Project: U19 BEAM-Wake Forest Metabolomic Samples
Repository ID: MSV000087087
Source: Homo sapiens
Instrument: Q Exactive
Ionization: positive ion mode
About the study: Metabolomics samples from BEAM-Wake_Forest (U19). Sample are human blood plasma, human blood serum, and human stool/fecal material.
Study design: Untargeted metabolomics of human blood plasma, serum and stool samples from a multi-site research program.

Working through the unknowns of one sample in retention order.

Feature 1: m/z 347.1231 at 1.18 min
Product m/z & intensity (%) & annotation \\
167.0817 & 100 & C8H11N2O2+ \\
151.0756 & 96 & C9H11O2+ \\
129.0549 & 46 & C6H9O3+ \\
273.1234 & 35 & C15H17N2O3+ \\
85.0286 & 17 & C4H5O2+ \\
347.1239 & 16 & C17H19N2O6+ precursor \\
184.0976 & 15 & C9H14NO3+ \\
268.8909 & 15 &  \\
111.0442 & 15 & C6H7O2+ \\
250.8804 & 12 &  \\
Annotation?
C17H19N2O6+; most likely C17H18N2O6 as [M+H]+. No structure assigned. (p = 0.79)

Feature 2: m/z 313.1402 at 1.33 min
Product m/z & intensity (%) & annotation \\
236.0918 & 100 & C12H14NO4+ \\
260.0917 & 67 & C14H14NO4+ \\
278.1025 & 63 & C14H16NO5+ \\
149.0599 & 58 & C9H9O2+ \\
208.0970 & 54 & C11H14NO3+ \\
192.1022 & 34 & C11H14NO2+ \\
218.0818 & 30 & C12H12NO3+ \\
87.0442 & 27 & C4H7O2+ \\
110.0715 & 25 &  \\
101.0598 & 25 & C5H9O2+ \\
Best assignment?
C14H21N2O6+; most likely C14H17NO6 as [M+NH4]+. No structure assigned. (p = 0.77)

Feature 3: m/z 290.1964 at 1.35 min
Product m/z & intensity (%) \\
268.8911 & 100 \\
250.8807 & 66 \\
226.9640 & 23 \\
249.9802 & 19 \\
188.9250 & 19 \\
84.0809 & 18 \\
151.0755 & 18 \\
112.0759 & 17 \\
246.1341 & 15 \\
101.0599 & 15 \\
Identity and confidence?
Ion formula probably C14H28NO5+. A better scan would help confirm this.

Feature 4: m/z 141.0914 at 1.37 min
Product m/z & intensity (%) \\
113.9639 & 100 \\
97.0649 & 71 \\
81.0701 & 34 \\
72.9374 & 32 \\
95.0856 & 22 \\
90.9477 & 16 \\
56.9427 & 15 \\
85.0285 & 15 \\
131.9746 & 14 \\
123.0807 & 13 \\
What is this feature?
Composition C8H13O2+; not identified further. Some main peaks are unassigned, so the spectrum may be mixed.

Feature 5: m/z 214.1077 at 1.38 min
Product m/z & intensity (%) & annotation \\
181.0862 & 100 &  \\
99.0441 & 60 & C5H7O2+ \\
156.1020 & 44 & C8H14NO2+ \\
153.0911 & 31 & C9H13O2+ \\
101.0599 & 29 & C5H9O2+ \\
139.0759 & 25 & C8H11O2+ \\
111.0807 & 23 & C7H11O+ \\
163.0754 & 22 &  \\
174.1127 & 21 &  \\
93.0700 & 21 & C7H9+ \\
Identity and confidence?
Ion formula probably C10H16NO4+. (p = 0.63)

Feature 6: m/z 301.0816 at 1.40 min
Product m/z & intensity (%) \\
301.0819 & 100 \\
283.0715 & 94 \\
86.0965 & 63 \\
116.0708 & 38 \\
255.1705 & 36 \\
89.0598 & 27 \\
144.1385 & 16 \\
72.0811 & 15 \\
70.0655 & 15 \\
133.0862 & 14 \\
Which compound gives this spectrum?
C15H13N2O5+; most likely C15H12N2O5 as [M+H]+. No structure assigned.

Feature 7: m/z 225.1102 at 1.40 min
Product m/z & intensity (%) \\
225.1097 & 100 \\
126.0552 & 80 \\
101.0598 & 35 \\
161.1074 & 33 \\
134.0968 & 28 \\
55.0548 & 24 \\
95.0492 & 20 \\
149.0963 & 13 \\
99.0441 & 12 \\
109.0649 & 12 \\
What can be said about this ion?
Composition C10H18NaO4+; not identified further. A better scan would help confirm this.

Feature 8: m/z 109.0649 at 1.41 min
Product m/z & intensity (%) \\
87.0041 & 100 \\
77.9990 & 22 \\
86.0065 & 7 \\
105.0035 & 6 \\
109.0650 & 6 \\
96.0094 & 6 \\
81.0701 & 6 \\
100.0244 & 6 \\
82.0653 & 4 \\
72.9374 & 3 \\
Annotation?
Composition C7H9O+; not identified further. Another ion of the same compound would help confirm this. Some main peaks are unassigned, so the spectrum may be mixed.

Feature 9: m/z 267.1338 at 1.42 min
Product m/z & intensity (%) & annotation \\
267.1346 & 100 & C13H19N2O4+ precursor \\
96.0444 & 73 & C5H6NO+ \\
245.0108 & 71 &  \\
250.0711 & 30 &  \\
107.0492 & 27 & C7H7O+ \\
120.0658 & 25 & C4H10NO3+ \\
88.0394 & 24 & C3H6NO2+ \\
113.9640 & 24 &  \\
122.0717 & 21 &  \\
222.1125 & 19 & C12H16NO3+ \\
Which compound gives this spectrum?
C13H19N2O4+; most likely C13H18N2O4 as [M+H]+. No structure assigned. A better scan would help confirm this. (p = 0.74)

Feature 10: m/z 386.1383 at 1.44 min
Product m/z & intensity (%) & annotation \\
386.1384 & 100 & C16H24N3O6S+ precursor \\
72.0811 & 11 & C4H10N+ \\
84.0809 & 10 & C5H10N+ \\
171.1493 & 7 & C9H19N2O+ \\
112.0759 & 7 & C6H10NO+ \\
182.0636 & 7 & C9H12NOS+ \\
115.0393 & 6 & C5H7O3+ \\
140.0532 & 6 & C7H10NS+ \\
85.0285 & 6 & C4H5O2+ \\
133.0500 & 6 & C5H9O4+ \\
What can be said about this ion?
Ion formula probably C16H24N3O6S+. (p = 0.60)

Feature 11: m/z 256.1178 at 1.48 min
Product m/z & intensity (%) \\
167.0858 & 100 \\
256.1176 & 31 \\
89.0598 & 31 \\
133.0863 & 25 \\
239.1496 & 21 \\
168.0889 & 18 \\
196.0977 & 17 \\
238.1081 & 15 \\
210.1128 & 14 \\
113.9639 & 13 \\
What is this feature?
Composition C12H18NO5+; not identified further. Another ion of the same compound would help confirm this.

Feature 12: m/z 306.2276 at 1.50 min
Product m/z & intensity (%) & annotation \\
207.1383 & 100 & C13H19O2+ \\
153.0912 & 77 & C9H13O2+ \\
225.1487 & 66 & C13H21O3+ \\
188.0714 & 65 &  \\
95.0492 & 60 & C6H7O+ \\
101.0599 & 56 & C5H9O2+ \\
81.0337 & 48 & C5H5O+ \\
149.0964 & 44 & C10H13O+ \\
206.0820 & 41 &  \\
83.0493 & 40 & C5H7O+ \\
Identity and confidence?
Ion formula probably C15H32NO5+. (p = 0.56)

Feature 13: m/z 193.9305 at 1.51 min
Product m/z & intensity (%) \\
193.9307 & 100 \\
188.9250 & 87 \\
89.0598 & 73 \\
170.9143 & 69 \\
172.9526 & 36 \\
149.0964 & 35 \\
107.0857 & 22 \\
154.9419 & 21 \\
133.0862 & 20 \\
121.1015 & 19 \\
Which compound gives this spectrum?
No annotation.

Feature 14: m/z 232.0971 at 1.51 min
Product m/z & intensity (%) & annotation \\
232.0970 & 100 & C13H14NO3+ precursor \\
102.0551 & 28 & C4H8NO2+ \\
188.0711 & 21 & C11H10NO2+ \\
146.0603 & 11 & C9H8NO+ \\
72.0810 & 8 &  \\
169.0861 & 5 &  \\
95.0492 & 5 & C6H7O+ \\
197.0814 & 5 &  \\
151.0757 & 4 & C9H11O2+ \\
137.0600 & 4 & C8H9O2+ \\
Which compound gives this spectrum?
Ion formula probably C13H14NO3+. A better scan would help confirm this. (p = 0.77)

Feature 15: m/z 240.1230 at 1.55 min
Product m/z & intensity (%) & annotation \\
240.1231 & 100 & C12H18NO4+ precursor \\
193.9306 & 68 &  \\
89.0598 & 61 & C4H9O2+ \\
140.0711 & 37 & C7H10NO2+ \\
133.0861 & 27 & C6H13O3+ \\
101.0598 & 27 & C5H9O2+ \\
99.0442 & 24 & C5H7O2+ \\
188.9256 & 23 &  \\
170.9142 & 23 &  \\
211.9414 & 21 &  \\
What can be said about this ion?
Composition C12H18NO4+; not identified further. (p = 0.99)

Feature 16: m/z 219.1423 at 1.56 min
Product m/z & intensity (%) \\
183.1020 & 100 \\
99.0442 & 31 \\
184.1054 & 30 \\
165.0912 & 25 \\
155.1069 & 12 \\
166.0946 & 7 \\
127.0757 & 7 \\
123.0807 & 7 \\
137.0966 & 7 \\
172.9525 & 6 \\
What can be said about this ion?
C10H20NO4+; most likely C10H16O4 as [M+NH4]+. No structure assigned. The selected precursor is its M+1 isotope peak. (p = 0.92)

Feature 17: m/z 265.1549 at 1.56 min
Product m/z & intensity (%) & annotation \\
120.0811 & 100 & C8H10N+ \\
122.0715 & 48 &  \\
265.1544 & 25 & C14H21N2O3+ precursor \\
96.0444 & 10 & C5H6NO+ \\
144.0482 & 9 &  \\
121.0844 & 8 &  \\
72.0811 & 4 & C4H10N+ \\
69.0702 & 4 &  \\
86.0965 & 3 &  \\
219.1497 & 3 &  \\
Identity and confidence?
[M+H]+ of C14H20N2O3; probably Phenylalanylvaline, CC(C)C(NC(=O)C(N)Cc1ccccc1)C(=O)O or a near isomer. Likely class: Carboxylic acids and derivatives. (p = 0.85).
Candidates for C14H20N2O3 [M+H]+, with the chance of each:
Phenylalanylvaline, CC(C)C(NC(=O)C(N)Cc1ccccc1)C(=O)O 85%
not listed 15%

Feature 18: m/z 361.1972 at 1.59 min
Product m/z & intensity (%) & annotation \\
200.1287 & 100 & C10H18NO3+ \\
307.1656 & 39 & C16H23N2O4+ \\
86.0966 & 29 & C5H12N+ \\
325.1762 & 21 & C16H25N2O5+ \\
181.0975 & 18 & C9H13N2O2+ \\
343.1867 & 18 & C16H27N2O6+ \\
70.0655 & 17 & C4H8N+ \\
116.0708 & 12 & C5H10NO2+ \\
137.0604 & 12 & C8H9O2+ \\
84.0808 & 12 & C5H10N+ \\
Identity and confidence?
C16H29N2O7+; most likely C16H28N2O7 as [M+H]+. No structure assigned. Likely class: Carboxylic acids and derivatives. (p = 0.84)

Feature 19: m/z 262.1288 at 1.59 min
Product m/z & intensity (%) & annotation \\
104.0529 & 100 &  \\
56.0500 & 46 & C3H6N+ \\
188.0711 & 39 &  \\
202.1079 & 26 & C9H16NO4+ \\
156.1021 & 25 & C8H14NO2+ \\
209.1176 & 25 &  \\
220.1179 & 22 & C9H18NO5+ \\
132.0811 & 22 & C9H10N+ \\
86.0965 & 18 & C5H12N+ \\
149.0964 & 17 & C10H13O+ \\
Best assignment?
C11H20NO6+; most likely C11H19NO6 as [M+H]+. No structure assigned. A better scan would help confirm this. (p = 0.89)

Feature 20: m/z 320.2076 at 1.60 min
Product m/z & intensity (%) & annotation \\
203.0933 & 100 &  \\
84.0810 & 99 & C5H10N+ \\
303.1447 & 88 &  \\
86.0965 & 82 & C5H12N+ \\
128.0709 & 80 & C6H10NO2+ \\
99.0442 & 75 & C5H7O2+ \\
72.0811 & 75 & C4H10N+ \\
180.1027 & 62 &  \\
241.1437 & 61 & C13H21O4+ \\
239.1289 & 60 & C13H19O4+ \\
Identity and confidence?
Ion formula probably C15H30NO6+. A better scan would help confirm this. (p = 0.66)

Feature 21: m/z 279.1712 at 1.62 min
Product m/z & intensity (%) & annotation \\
279.1703 & 100 & C15H23N2O3+ precursor \\
207.1382 & 23 & C13H19O2+ \\
166.0867 & 18 & C9H12NO2+ \\
233.1656 & 14 & C14H21N2O+ \\
101.0600 & 13 & C5H9O2+ \\
149.0238 & 12 & C8H5O3+ \\
262.1445 & 12 & C15H20NO3+ \\
96.0446 & 12 & C5H6NO+ \\
84.0810 & 12 & C5H10N+ \\
225.1493 & 10 & C13H21O3+ \\
What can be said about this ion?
Ion formula probably C15H23N2O3+. A better scan would help confirm this. (p = 0.80).
Candidates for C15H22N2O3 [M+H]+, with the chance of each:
H-Ile-Phe, CCC(C)C(N)C(=O)NC(Cc1ccccc1)C(=O)O 10%
H-Leu-Phe-OH, CC(C)CC(N)C(=O)NC(Cc1ccccc1)C(=O)O 5%
not listed 85%

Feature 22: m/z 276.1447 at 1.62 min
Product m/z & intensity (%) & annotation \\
116.0345 & 100 & C4H6NO3+ \\
162.0398 & 59 & C5H8NO5+ \\
74.0967 & 10 & C4H12N+ \\
70.0291 & 8 & C3H4NO+ \\
172.9526 & 8 &  \\
207.1386 & 8 &  \\
154.9422 & 7 &  \\
252.9193 & 7 &  \\
149.0966 & 6 & C10H13O+ \\
84.0811 & 6 & C5H10N+ \\
What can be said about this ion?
C12H22NO6+; most likely C12H21NO6 as [M+H]+. No structure assigned. Likely class: Carboxylic acids and derivatives. A better scan would help confirm this. (p = 0.82)

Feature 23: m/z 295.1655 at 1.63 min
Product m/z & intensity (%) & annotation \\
120.0811 & 100 & C8H10N+ \\
136.0761 & 77 & C8H10NO+ \\
191.1184 & 67 & C11H15N2O+ \\
166.0865 & 47 & C9H12NO2+ \\
278.1147 & 33 &  \\
260.1029 & 22 &  \\
84.0445 & 21 & C4H6NO+ \\
295.1648 & 20 & C15H23N2O4+ precursor \\
101.0600 & 19 & C5H9O2+ \\
86.0965 & 19 & C5H12N+ \\
Identity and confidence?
[M+H]+ of C15H22N2O4; probably H-Tyr-Leu-OH, CC(C)CC(NC(=O)C(N)Cc1ccc(O)cc1)C(=O)O or a near isomer. Likely class: Carboxylic acids and derivatives. (p = 0.76)

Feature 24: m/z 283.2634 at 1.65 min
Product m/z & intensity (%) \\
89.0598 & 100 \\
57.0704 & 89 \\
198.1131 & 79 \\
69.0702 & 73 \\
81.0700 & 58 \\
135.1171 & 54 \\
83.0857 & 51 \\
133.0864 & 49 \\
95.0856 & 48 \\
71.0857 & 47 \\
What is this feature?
Small ions: 95.0856 C7H11+, 89.0598 C4H9O2+, 83.0857 C6H11+, 81.0700 C6H9+, 71.0857 C5H11+, 69.0702 C5H9+, 57.0704 C4H9+. Commonly read as 89.0598 (polyethylene glycol unit), though other structures fit.

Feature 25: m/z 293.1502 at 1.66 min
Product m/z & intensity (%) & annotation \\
293.1497 & 100 & C15H21N2O4+ precursor \\
278.1141 & 41 &  \\
114.0552 & 38 & C5H8NO2+ \\
120.0811 & 36 & C8H10N+ \\
116.0709 & 25 & C5H10NO2+ \\
70.0655 & 24 & C4H8N+ \\
166.0867 & 24 & C9H12NO2+ \\
96.0445 & 24 & C5H6NO+ \\
260.1031 & 23 &  \\
136.0762 & 22 & C8H10NO+ \\
What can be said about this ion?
Ion formula probably C15H21N2O4+. A better scan would help confirm this. (p = 0.81)

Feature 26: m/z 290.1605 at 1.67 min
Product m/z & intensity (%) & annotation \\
130.0502 & 100 & C5H8NO3+ \\
176.0557 & 38 & C6H10NO5+ \\
268.8912 & 35 &  \\
139.0393 & 26 & C7H7O3+ \\
250.8803 & 26 &  \\
132.0295 & 16 & C4H6NO4+ \\
84.0445 & 11 & C4H6NO+ \\
152.0708 & 10 & C8H10NO2+ \\
86.0237 & 10 & C3H4NO2+ \\
123.0445 & 9 & C7H7O2+ \\
Which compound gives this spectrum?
Ion formula probably C13H24NO6+. (p = 0.56)

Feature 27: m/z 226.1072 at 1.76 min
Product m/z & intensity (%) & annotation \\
226.1074 & 100 & C11H16NO4+ precursor \\
126.0552 & 47 & C6H8NO2+ \\
207.0768 & 42 &  \\
208.0608 & 39 &  \\
210.1130 & 26 &  \\
101.0598 & 22 & C5H9O2+ \\
208.0804 & 20 &  \\
209.0643 & 18 &  \\
109.1013 & 17 & C8H13+ \\
208.0968 & 12 & C11H14NO3+ \\
What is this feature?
Ion formula probably C11H16NO4+. (p = 0.69)

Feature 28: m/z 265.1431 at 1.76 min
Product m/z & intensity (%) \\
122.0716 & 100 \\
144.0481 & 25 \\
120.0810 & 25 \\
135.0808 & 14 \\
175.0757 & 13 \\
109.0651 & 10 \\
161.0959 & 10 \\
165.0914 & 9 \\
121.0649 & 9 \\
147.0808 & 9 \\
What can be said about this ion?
Small ions: 165.0914 C10H13O2+, 161.0959 C11H13O+, 135.0808 C9H11O+, 122.0716 C6H8N3+, 121.0649 C8H9O+, 120.0810 C8H10N+, 109.0651 C7H9O+. Commonly read as 120.0810 (phenylalanine immonium), though other structures fit.

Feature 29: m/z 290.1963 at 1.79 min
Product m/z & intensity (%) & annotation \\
139.0394 & 100 & C7H7O3+ \\
130.0503 & 49 & C5H8NO3+ \\
123.0443 & 44 & C7H7O2+ \\
268.8913 & 44 &  \\
231.0656 & 29 &  \\
146.0603 & 20 & C9H8NO+ \\
250.8805 & 19 &  \\
101.0598 & 19 & C5H9O2+ \\
176.0556 & 17 & C6H10NO5+ \\
173.0712 & 15 &  \\
What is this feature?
Tentatively the lipid CAR 7:0;O (C14H27NO5, [M+H]+). A better scan would help confirm this. (p = 0.61)

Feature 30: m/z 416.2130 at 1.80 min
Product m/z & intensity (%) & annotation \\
155.0705 & 100 & C8H11O3+ \\
99.0441 & 19 & C5H7O2+ \\
173.0812 & 18 & C8H13O4+ \\
95.0492 & 11 & C6H7O+ \\
141.0550 & 10 & C7H9O3+ \\
81.0337 & 10 & C5H5O+ \\
156.0738 & 8 &  \\
125.0600 & 8 & C7H9O2+ \\
111.0443 & 7 & C6H7O2+ \\
127.0756 & 7 & C7H11O2+ \\
What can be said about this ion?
C16H34NO11+; most likely C16H30O11 as [M+NH4]+. No structure assigned. (p = 0.89)
